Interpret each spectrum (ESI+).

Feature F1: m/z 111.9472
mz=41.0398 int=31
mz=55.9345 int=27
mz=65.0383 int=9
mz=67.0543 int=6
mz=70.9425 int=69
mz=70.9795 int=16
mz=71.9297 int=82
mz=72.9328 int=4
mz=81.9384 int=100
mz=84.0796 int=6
Likely inorganic or metal-containing ion.

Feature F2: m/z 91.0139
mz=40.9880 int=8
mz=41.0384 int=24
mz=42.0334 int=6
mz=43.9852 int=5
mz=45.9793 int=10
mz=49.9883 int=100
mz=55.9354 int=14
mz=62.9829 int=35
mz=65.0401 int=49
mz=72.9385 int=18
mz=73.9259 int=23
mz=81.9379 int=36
Likely inorganic or metal-containing ion.

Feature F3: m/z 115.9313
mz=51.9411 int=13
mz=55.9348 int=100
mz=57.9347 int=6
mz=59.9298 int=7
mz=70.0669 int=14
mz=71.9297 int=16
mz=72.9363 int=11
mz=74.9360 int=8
Likely inorganic or metal-containing ion.

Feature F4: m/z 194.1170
mz=55.9343 int=5
mz=58.0658 int=8 C3H8N+
mz=60.0813 int=12 C3H10N+
mz=77.0390 int=8 C6H5+
mz=79.0558 int=21
mz=82.0636 int=6
mz=107.0460 int=9
mz=120.9067 int=10
mz=132.9001 int=14
mz=133.9112 int=17
mz=135.0446 int=100 C8H7O2+ (loss of C3H9N)
mz=148.9088 int=9
mz=194.1165 int=27 C11H16NO2+ precursor
C11H16NO2+; most likely C11H15NO2 as [M+H]+. No structure assigned. This scan alone may not settle the call.

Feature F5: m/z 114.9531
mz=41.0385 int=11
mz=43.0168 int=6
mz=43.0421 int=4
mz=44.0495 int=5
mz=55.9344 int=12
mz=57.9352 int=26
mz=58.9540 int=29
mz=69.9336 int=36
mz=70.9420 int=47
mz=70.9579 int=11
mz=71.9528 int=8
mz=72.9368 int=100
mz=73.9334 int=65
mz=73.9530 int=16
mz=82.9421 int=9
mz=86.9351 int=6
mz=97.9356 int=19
Likely inorganic or metal-containing ion.

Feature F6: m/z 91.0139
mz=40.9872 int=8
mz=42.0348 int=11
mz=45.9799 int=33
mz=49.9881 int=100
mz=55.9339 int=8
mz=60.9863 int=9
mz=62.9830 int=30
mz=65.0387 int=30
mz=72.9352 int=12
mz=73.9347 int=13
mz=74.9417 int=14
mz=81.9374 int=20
Likely inorganic or metal-containing ion.

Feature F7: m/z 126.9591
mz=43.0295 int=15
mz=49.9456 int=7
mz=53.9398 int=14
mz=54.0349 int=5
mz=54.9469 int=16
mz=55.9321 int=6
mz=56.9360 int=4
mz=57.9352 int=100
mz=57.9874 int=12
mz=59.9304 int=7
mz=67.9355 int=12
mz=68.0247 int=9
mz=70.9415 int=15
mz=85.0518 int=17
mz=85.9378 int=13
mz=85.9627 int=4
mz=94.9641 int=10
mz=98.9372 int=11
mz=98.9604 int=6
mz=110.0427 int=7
Likely inorganic or metal-containing ion.

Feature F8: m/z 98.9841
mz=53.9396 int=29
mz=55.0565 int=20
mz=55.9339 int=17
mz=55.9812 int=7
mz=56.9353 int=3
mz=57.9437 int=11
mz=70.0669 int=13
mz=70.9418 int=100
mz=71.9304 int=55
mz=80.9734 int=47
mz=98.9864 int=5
Likely inorganic or metal-containing ion.

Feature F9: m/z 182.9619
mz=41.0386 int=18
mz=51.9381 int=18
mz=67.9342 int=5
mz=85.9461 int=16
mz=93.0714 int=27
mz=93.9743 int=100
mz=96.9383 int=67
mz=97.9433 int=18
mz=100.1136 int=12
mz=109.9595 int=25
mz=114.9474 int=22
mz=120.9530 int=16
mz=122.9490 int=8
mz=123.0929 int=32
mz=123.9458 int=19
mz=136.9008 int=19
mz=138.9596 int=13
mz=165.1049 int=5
Likely inorganic or metal-containing ion.

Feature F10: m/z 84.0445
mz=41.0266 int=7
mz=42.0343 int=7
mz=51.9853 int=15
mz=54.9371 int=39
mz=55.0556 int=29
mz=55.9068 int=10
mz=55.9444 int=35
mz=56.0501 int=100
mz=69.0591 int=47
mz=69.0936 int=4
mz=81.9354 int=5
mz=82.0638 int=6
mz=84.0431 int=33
Precursor loses CO to 56.0501. Low-mass fragments fit 42.0343 C2H4N+. No confident formula. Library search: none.

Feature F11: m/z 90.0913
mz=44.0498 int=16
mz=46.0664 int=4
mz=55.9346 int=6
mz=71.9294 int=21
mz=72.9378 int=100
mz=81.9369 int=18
The ion is C4H12NO+. Some main peaks are unassigned, so the spectrum may be mixed.

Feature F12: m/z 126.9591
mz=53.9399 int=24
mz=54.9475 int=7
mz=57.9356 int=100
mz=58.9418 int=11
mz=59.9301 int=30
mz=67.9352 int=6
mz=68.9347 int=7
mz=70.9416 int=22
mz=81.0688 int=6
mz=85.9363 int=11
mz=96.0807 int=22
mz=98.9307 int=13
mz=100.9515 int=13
Likely inorganic or metal-containing ion.

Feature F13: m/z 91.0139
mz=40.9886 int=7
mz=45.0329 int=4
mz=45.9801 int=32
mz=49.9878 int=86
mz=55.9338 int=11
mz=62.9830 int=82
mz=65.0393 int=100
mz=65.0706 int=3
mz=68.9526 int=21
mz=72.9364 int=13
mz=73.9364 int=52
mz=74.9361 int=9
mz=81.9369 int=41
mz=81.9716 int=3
Likely inorganic or metal-containing ion.

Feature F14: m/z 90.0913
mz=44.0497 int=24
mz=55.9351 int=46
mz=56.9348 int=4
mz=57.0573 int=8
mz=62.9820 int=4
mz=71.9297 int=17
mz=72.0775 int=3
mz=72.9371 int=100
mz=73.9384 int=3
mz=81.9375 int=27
The ion is C4H12NO+. Some main peaks are unassigned, so the spectrum may be mixed.

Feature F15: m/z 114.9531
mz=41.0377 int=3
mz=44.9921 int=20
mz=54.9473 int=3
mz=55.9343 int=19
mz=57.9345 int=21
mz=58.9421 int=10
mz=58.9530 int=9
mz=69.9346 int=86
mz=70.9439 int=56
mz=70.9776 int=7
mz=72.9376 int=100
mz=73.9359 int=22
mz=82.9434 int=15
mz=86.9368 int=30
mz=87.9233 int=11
Likely inorganic or metal-containing ion.

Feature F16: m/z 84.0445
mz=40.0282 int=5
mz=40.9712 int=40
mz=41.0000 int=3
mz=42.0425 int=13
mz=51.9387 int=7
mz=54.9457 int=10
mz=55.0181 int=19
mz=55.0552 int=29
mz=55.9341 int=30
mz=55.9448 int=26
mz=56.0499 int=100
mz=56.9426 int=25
Best ion formula, uncertain: C4H6NO+. The call may need more than this one scan. Some main peaks are unassigned, so the spectrum may be mixed.

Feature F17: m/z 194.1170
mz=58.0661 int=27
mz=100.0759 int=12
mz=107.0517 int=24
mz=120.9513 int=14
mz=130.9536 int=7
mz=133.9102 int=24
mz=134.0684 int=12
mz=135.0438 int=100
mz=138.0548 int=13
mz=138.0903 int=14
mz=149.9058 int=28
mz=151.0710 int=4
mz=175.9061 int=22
C11H16NO2+; most likely C11H15NO2 as [M+H]+. No structure assigned.

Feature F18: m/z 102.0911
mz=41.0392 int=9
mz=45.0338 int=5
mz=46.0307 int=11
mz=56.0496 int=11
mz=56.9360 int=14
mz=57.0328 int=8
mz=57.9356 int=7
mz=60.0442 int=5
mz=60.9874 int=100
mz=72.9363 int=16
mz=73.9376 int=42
Best ion formula, uncertain: C5H12NO+. The call may need more than this one scan. Some main peaks are unassigned, so the spectrum may be mixed.

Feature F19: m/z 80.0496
mz=42.9851 int=25
mz=51.9852 int=39
mz=53.0388 int=77 C4H5+ (loss of HCN)
mz=80.0487 int=100 C5H6N+ precursor
Best ion formula, uncertain: C5H6N+.

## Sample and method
Source: Homo sapiens
Mass spectrometer: 6545 Q-TOF LC/MS
Study: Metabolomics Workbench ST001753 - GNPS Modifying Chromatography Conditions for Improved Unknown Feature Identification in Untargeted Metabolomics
